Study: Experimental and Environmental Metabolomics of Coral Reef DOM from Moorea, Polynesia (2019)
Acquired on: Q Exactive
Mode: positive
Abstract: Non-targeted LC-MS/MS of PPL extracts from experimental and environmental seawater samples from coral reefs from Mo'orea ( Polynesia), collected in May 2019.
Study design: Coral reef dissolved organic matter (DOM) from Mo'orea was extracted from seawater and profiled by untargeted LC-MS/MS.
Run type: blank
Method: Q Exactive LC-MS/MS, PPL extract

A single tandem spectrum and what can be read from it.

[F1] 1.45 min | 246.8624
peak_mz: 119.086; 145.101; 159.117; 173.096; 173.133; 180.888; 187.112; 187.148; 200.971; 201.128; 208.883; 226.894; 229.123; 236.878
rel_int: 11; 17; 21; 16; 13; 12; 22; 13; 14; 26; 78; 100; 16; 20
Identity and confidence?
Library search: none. No formula scored well.
